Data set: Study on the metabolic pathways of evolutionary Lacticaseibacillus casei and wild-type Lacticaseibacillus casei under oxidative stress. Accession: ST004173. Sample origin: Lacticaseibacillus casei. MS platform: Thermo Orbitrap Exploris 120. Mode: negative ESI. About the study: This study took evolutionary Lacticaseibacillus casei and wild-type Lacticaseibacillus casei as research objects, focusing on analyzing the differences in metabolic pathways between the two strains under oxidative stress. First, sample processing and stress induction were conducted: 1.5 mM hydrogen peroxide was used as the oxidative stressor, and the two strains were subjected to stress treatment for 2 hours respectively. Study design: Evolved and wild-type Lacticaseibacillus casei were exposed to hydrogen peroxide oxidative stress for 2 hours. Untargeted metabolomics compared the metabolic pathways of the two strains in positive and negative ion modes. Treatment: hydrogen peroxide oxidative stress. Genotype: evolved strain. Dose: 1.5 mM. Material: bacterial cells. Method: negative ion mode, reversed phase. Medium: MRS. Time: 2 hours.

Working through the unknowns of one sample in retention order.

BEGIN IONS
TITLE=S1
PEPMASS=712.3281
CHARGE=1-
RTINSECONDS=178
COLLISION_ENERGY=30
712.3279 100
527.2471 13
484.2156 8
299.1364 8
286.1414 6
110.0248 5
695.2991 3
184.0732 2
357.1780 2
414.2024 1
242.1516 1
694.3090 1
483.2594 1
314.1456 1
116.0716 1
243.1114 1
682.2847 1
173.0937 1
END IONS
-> Likely formula C29H47N9O12 ([M-H]-, ion C29H46N9O12-). (p = 0.76)

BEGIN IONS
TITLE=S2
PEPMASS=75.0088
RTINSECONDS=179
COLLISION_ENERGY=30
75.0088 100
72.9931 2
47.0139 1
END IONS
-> Composition C2H3O3-; not identified further. Possibly formed in the source.

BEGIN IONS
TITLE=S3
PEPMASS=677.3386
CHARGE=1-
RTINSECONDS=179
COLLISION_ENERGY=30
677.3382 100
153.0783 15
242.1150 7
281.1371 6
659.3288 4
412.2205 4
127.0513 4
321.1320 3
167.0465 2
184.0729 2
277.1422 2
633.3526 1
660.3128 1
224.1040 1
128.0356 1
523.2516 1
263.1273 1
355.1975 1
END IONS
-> Assigned ions: 659.3288 C29H43N10O8-, 321.1320 C13H17N6O4-, 281.1371 C11H17N6O3-, 242.1150 C10H16N3O4-, 153.0783 C6H9N4O-, 127.0513 C5H7N2O2-. Tentatively CC(C)CC(NC(=O)CNC(=O)C(CCC(N)=O)NC(=O)C(N)Cc1cnc[nH]1)C(=O)N1CCCC1C(=O)NC(CCC(N)=O)C(=O)O or a related isomer (C29H46N10O9, [M-H]-). Likely class: Polypeptides. (p = 0.51).
Possible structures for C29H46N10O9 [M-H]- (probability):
CC(C)CC(NC(=O)CNC(=O)C(CCC(N)=O)NC(=O)C(N)Cc1cnc[nH]1)C(=O)N1CCCC1C(=O)NC(CCC(N)=O)C(=O)O, p=32%
CCC(C)C(NC(=O)CNC(=O)C(CCC(N)=O)NC(=O)C(N)Cc1cnc[nH]1)C(=O)N1CCCC1C(=O)NC(CCC(N)=O)C(=O)O (in silico), p=5%
none of these, p=63%

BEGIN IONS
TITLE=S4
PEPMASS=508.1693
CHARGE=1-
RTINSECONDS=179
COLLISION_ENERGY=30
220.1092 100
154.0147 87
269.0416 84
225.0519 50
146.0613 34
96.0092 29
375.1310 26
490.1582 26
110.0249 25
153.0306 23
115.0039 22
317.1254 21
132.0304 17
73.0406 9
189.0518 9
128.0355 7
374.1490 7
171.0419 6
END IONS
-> [M-H]- of C21H27N5O10; probably NCC(=O)NC(Cc1ccccc1)C(=O)NC(CC(=O)O)C(=O)NCC(=O)NC(CC(=O)O)C(=O)O or a near isomer. (p = 0.71).
Possible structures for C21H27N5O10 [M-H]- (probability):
NCC(=O)NC(Cc1ccccc1)C(=O)NC(CC(=O)O)C(=O)NCC(=O)NC(CC(=O)O)C(=O)O, p=71%
none of these, p=29%

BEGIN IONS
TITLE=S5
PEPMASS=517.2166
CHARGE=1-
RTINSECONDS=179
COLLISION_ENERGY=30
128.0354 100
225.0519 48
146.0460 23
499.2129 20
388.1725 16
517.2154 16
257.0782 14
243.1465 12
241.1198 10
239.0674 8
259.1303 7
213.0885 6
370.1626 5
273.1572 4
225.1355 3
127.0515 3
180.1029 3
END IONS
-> Best ion formula, uncertain: C21H33N4O11-. (p = 0.61)

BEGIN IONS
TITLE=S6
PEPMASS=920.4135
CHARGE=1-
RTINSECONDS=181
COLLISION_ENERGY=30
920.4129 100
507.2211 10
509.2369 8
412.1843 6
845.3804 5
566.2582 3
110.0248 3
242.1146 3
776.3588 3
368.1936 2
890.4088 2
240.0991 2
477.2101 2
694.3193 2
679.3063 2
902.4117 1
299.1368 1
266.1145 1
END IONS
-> Losses from the precursor: C2H5NO2 to 845.3804. By mass alone: 110.0248 C5H4NO2-.

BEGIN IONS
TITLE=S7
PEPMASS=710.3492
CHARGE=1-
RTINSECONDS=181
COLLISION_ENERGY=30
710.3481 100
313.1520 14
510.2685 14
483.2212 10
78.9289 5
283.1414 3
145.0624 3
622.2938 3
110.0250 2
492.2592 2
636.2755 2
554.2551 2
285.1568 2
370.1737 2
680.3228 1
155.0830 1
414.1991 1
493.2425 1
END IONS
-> By mass alone: 155.0830 C7H11N2O2-, 145.0624 C5H9N2O3-, 110.0250 C5H4NO2-.

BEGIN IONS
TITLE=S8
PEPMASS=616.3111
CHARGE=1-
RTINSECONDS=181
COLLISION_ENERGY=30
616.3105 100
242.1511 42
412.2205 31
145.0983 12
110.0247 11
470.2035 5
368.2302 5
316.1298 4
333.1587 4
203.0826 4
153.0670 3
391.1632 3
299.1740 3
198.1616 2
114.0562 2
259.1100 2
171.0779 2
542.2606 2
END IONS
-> Tentatively NCCCCC(NC(=O)C1CCCN1C(=O)CNC(=O)C1CC(O)CN1C(=O)C(Cc1ccccc1)NC(=O)CN)C(=O)O or a related isomer (C29H43N7O8, [M-H]-). Likely class: Carboxylic acids and derivatives. (p = 0.57).
Possible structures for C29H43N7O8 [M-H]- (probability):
NCCCCC(NC(=O)C1CCCN1C(=O)CNC(=O)C1CC(O)CN1C(=O)C(Cc1ccccc1)NC(=O)CN)C(=O)O, p=57%
none of these, p=43%

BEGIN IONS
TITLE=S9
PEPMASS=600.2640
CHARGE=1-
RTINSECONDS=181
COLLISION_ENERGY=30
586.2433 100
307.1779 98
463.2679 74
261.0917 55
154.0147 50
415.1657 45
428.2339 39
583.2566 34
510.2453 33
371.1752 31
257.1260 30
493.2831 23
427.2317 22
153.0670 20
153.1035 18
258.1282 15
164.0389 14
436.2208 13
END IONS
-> By mass alone: 154.0147 C6H4NO4-, 153.1035 C8H13N2O-, 153.0670 C7H9N2O2-.

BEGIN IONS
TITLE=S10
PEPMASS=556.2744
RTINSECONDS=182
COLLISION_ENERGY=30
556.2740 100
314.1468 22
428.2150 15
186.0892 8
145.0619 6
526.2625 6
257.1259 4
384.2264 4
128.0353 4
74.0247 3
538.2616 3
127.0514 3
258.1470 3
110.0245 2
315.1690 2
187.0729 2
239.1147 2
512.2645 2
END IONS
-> Losses from the precursor: CH2O to 526.2625. By mass alone: 145.0619 C5H9N2O3-, 128.0353 C5H6NO3-, 127.0514 C5H7N2O2-, 110.0245 C5H4NO2-, 74.0247 C2H4NO2-.

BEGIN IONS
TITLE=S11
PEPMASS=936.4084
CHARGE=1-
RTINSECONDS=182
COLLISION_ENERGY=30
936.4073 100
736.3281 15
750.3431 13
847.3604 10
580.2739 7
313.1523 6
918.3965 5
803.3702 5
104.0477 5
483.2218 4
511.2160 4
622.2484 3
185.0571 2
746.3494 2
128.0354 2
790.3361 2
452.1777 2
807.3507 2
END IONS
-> Losses from the precursor: H2O to 918.3965. By mass alone: 128.0354 C5H6NO3-.

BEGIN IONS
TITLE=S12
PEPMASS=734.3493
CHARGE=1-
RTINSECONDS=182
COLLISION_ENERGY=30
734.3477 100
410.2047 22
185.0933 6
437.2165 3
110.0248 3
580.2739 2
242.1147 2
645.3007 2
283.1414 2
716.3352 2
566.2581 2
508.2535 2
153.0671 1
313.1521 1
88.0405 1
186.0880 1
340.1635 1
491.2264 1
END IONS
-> Assigned ions: 580.2739 C25H38N7O9-, 437.2165 C19H29N6O6-, 410.2047 C18H28N5O6-, 242.1147 C10H16N3O4-, 185.0933 C8H13N2O3-, 110.0248 C5H4NO2-. Best ion formula, uncertain: C32H48N9O11-. (p = 0.53)

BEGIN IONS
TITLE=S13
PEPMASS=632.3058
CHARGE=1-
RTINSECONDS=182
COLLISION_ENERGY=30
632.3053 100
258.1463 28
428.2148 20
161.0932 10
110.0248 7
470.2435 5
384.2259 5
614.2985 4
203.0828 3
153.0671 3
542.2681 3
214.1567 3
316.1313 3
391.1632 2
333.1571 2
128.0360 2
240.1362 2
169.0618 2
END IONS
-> Ranked ion formulas (unconfirmed): C29H42N7O9-, score 0.15. By mass alone: 169.0618 C7H9N2O3-, 161.0932 C6H13N2O3-, 153.0671 C7H9N2O2-, 110.0248 C5H4NO2-.

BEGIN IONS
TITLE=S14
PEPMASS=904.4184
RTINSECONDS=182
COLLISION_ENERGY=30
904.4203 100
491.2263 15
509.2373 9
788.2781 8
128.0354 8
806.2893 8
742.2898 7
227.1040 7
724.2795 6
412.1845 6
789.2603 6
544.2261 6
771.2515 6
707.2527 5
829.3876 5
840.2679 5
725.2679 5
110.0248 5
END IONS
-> Losses from the precursor: C2H5NO2 to 829.3876. By mass alone: 128.0354 C5H6NO3-, 110.0248 C5H4NO2-.

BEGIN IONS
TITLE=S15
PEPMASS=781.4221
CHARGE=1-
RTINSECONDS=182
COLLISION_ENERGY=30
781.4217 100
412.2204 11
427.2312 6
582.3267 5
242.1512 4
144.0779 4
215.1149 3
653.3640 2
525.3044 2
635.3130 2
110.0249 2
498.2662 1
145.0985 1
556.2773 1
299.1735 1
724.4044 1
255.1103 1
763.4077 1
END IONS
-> Peaks explained: 582.3267 C26H44N7O8-, 242.1512 C11H20N3O3-, 144.0779 C5H10N3O2-. Likely formula C34H58N10O11 ([M-H]-, ion C34H57N10O11-). (p = 0.73)

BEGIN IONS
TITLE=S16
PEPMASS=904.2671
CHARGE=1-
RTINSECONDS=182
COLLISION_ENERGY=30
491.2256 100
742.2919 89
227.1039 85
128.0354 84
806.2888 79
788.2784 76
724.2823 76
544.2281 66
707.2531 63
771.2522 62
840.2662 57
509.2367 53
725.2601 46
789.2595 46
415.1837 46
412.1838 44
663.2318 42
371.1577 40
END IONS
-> Losses from the precursor: H3PO4 to 806.2888. By mass alone: 128.0354 C5H6NO3-.

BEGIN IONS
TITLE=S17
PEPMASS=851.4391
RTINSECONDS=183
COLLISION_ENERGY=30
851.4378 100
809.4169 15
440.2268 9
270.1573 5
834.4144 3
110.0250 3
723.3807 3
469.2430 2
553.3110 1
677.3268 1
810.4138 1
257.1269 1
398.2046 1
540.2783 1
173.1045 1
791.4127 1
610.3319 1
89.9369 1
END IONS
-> Fragment formulas: 809.4169 C35H57N10O12-, 440.2268 C18H30N7O6-, 270.1573 C11H20N5O3-, 110.0250 C5H4NO2-. Best ion formula, uncertain: C36H59N12O12-. (p = 0.58)

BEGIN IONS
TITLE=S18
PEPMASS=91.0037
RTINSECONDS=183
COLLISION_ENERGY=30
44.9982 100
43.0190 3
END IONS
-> Composition C2H3O4-; not identified further. A better scan would help confirm this. (p = 0.94)

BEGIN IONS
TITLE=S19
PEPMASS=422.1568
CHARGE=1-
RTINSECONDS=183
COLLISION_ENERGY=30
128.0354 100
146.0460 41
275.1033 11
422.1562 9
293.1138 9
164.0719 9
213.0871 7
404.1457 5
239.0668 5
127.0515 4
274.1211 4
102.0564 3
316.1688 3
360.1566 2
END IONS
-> Tentatively Phe-Glu-Glu, NC(Cc1ccccc1)C(=O)NC(CCC(=O)O)C(=O)NC(CCC(=O)O)C(=O)O or a related isomer (C19H25N3O8, [M-H]-). (p = 0.65).
Possible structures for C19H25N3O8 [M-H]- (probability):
Phe-Glu-Glu, NC(Cc1ccccc1)C(=O)NC(CCC(=O)O)C(=O)NC(CCC(=O)O)C(=O)O, p=65%
none of these, p=35%

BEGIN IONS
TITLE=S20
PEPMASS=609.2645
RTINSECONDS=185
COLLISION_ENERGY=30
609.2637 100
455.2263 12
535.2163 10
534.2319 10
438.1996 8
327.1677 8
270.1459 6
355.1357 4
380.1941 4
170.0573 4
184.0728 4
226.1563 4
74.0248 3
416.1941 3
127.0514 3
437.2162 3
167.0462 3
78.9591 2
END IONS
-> Best ion formula, uncertain: C25H37N8O10-. This ion alone may not settle the call. (p = 0.58)

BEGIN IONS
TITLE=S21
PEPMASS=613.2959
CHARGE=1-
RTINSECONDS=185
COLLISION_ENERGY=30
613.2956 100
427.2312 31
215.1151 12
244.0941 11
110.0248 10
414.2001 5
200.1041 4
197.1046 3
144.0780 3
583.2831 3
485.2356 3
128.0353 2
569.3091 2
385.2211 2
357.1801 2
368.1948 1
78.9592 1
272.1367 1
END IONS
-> Likely formula C25H42N8O10 ([M-H]-, ion C25H41N8O10-). (p = 0.82)

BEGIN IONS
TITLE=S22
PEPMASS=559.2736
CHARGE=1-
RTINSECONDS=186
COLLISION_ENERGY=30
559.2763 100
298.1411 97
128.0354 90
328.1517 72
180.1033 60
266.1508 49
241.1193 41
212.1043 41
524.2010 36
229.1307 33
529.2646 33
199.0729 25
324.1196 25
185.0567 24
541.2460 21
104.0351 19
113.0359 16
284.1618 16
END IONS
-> Ranked ion formulas (unconfirmed): C23H39N6O10-, score 0.13. By mass alone: 128.0354 C5H6NO3-, 113.0359 C4H5N2O2-, 104.0351 C3H6NO3-.

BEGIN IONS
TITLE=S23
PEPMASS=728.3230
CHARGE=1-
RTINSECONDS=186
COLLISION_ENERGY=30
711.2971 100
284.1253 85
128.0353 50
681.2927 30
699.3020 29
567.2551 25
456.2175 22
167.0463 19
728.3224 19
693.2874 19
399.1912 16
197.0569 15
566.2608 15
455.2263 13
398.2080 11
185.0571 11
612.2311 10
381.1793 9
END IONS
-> Likely formula C29H47N9O13 ([M-H]-, ion C29H46N9O13-). A better scan would help confirm this. (p = 0.89)

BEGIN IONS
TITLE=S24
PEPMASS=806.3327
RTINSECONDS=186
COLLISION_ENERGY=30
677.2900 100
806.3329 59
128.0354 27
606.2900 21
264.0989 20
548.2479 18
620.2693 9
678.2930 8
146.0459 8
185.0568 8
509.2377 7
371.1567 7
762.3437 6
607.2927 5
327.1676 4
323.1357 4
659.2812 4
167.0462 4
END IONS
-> Best ion formula, uncertain: C34H48N9O14-. (p = 0.79)

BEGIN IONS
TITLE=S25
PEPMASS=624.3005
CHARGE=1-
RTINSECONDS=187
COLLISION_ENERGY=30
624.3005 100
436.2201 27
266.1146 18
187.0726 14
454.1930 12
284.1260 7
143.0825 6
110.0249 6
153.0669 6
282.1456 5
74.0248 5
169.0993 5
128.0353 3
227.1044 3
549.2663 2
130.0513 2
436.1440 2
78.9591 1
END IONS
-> Likely formula C27H43N7O10 ([M-H]-, ion C27H42N7O10-). (p = 0.82)
